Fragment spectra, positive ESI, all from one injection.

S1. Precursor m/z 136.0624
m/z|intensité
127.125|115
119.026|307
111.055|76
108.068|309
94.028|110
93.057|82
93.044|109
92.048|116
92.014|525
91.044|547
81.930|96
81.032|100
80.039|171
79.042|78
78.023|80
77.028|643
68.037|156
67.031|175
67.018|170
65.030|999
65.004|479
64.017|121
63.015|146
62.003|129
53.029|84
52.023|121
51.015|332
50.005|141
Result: Best ion formula, uncertain: C5H6N5+. This scan alone may not settle the call. Some main peaks are unassigned, so the spectrum may be mixed. Retention 69 s.

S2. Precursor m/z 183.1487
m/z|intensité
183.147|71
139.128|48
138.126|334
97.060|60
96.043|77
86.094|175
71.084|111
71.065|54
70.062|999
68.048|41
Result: Ion formula C10H19N2O+; adduct and structure open. This scan alone may not settle the call. Some main peaks are unassigned, so the spectrum may be mixed. Retention 70 s.

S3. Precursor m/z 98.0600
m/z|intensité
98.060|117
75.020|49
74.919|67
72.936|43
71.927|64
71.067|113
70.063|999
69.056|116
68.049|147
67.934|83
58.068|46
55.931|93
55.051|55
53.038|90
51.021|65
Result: Likely formula C5H7NO ([M+H]+, ion C5H8NO+). This scan alone may not settle the call. Retention 70 s.
Peaks:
- m/z 98.060 C5H8NO+ (precursor)
- m/z 70.063 C4H8N+ loss of CO
- m/z 68.049 C4H6N+ loss of CH2O
- m/z 53.038 C4H5+ loss of CH3NO
Structure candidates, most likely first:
- Proline, O=C(O)C1CCCN1 as [M+H-H2O]+: 5%
- 1-azabicyclo[3.1.0]hexan-6-one, O=C1C2CCCN12 as [M+H]+: 4%
- 3,4-dihydro-2H-pyrrole-5-carbaldehyde, O=CC1=NCCC1 as [M+H]+: 4%
- something else: 87%

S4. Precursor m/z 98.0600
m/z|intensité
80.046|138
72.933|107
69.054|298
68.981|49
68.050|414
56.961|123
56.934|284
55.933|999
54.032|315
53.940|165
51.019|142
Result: Ion formula C5H8NO+; adduct and structure open. This scan alone may not settle the call. Some main peaks are unassigned, so the spectrum may be mixed. Retention 70 s.

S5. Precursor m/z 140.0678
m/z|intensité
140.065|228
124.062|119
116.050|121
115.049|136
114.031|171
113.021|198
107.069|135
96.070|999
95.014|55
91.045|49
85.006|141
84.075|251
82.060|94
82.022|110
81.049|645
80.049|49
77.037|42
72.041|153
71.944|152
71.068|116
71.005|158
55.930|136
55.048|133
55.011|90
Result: Best ion formula, uncertain: C5H11NNaO2+. This scan alone may not settle the call. Some main peaks are unassigned, so the spectrum may be mixed. Retention 72 s.

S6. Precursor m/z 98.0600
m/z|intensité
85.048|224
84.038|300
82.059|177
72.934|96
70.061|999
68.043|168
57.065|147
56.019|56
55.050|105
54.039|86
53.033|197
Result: Ion formula C5H8NO+; adduct and structure open. This scan alone may not settle the call. Some main peaks are unassigned, so the spectrum may be mixed. Retention 73 s.

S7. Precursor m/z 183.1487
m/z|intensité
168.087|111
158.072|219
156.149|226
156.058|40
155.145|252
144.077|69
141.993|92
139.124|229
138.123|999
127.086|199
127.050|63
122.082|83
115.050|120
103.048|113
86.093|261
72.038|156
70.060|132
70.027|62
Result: Mass differences fit C4H8 to 127.086. By mass alone: 70.027 C3H4NO+. Retention 73 s.

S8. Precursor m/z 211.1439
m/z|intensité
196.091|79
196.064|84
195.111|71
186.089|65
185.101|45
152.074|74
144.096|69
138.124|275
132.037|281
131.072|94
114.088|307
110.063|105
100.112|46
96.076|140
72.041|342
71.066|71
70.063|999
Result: [M+H]+ of C11H18N2O2; a weak lead is Cyclo(proline-leucine), CC(C)CC1NC(=O)C2CCCN2C1=O or something close to it. Retention 74 s.

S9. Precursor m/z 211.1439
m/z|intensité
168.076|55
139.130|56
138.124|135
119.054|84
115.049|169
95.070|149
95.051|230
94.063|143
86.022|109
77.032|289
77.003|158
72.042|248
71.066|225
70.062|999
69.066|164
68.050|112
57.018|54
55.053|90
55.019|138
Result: Likely formula C11H18N2O2 ([M+H]+, ion C11H19N2O2+). Some main peaks are unassigned, so the spectrum may be mixed. Retention 74 s.

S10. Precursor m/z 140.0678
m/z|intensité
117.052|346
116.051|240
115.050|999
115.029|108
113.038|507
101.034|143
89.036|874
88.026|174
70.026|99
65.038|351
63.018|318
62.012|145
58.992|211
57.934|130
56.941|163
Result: Best ion formula, uncertain: C5H11NNaO2+. This scan alone may not settle the call. Some main peaks are unassigned, so the spectrum may be mixed. Retention 75 s.

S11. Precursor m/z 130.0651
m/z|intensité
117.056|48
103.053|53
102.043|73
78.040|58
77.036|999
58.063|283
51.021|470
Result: Ion formula C9H8N+; adduct and structure open. This scan alone may not settle the call. Some main peaks are unassigned, so the spectrum may be mixed. Retention 75 s.

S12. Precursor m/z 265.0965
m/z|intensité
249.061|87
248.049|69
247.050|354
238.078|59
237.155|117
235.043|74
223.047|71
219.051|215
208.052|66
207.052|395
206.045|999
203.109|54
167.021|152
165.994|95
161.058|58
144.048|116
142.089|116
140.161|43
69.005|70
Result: Ion formula C16H13N2O2+; adduct and structure open. This scan alone may not settle the call. Retention 76 s.

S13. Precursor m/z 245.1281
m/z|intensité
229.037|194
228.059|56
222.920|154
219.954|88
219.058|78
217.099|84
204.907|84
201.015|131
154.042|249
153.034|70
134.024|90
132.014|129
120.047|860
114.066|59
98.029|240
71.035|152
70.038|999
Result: Best ion formula, uncertain: C14H17N2O2+. This scan alone may not settle the call. Retention 77 s.

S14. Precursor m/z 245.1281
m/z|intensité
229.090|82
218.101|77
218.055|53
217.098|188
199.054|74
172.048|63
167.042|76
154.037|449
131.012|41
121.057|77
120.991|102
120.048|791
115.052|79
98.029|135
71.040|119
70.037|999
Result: Best ion formula, uncertain: C14H17N2O2+. This scan alone may not settle the call. Some main peaks are unassigned, so the spectrum may be mixed. Retention 77 s.

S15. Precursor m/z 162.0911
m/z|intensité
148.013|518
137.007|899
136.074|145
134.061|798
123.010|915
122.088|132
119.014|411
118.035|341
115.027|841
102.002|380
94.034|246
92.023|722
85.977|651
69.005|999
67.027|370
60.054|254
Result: Best ion formula, uncertain: C10H12NO+. This scan alone may not settle the call. Retention 77 s.

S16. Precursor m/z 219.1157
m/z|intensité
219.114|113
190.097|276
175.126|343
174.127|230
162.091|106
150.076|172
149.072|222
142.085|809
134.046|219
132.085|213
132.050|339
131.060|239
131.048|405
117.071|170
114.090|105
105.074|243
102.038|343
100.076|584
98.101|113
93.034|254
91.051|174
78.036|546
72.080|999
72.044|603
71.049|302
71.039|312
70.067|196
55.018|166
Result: Best ion formula, uncertain: C9H19N2O2S+. This spectrum alone may not be enough to confirm it. Retention 80 s.
Peaks:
- m/z 219.114 C9H19N2O2S+ (precursor)
- m/z 175.126 C8H19N2S+ loss of CO2
- m/z 142.085 C7H12NO2+ loss of C2H7NS
- m/z 132.085 C6H14NS+ loss of C3H5NO2
- m/z 114.090 C6H12NO+ loss of C3H7NOS
- m/z 105.074 C5H13S+ loss of C4H6N2O2
- m/z 102.038 C4H8NS+ loss of C5H11NO2
- m/z 100.076 C5H10NO+ loss of C4H9NOS
- m/z 93.034 C6H5O+ loss of C3H14N2OS
- m/z 91.051 C2H7N2O2+ loss of C7H12S
- m/z 78.036 C2H8NS+ loss of C7H11NO2
- m/z 72.080 C4H10N+ loss of C5H9NO2S
- m/z 72.044 C3H6NO+ loss of C6H13NOS
- m/z 71.049 C4H7O+ loss of C5H12N2OS
- m/z 55.018 C3H3O+ loss of C6H16N2OS
Structure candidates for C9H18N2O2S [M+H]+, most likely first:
- CC(C)C(=O)NCCC(=O)NCCS (in silico): 10%
- N-[3-oxo-3-(2-sulfanylethylamino)propyl]butanamide, CCCC(=O)NCCC(=O)NCCS: 5%
- something else: 85%

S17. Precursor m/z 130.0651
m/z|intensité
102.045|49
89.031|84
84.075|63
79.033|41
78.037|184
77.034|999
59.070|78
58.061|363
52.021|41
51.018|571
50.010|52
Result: Ion formula C9H8N+; adduct and structure open. This scan alone may not settle the call. Some main peaks are unassigned, so the spectrum may be mixed. Retention 85 s.

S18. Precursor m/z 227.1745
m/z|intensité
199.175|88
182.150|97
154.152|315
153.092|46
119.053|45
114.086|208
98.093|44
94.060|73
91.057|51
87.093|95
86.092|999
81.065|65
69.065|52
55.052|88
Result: Ion formula C12H23N2O2+; adduct and structure open. This scan alone may not settle the call. Some main peaks are unassigned, so the spectrum may be mixed. Retention 86 s.

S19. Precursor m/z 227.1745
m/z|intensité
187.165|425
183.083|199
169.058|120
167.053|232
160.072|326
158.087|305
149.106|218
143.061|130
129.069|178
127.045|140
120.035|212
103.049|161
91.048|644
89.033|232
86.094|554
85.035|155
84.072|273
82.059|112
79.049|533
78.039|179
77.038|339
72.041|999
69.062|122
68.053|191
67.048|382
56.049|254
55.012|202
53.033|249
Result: Best ion formula, uncertain: C12H23N2O2+. Some main peaks are unassigned, so the spectrum may be mixed. Retention 86 s.

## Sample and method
Sample origin: Antarctic bacteria
Mass spectrometer: Agilent QTOF
Treatment: sodium nitroprusside (SNP)
Medium: IMA
Dataset: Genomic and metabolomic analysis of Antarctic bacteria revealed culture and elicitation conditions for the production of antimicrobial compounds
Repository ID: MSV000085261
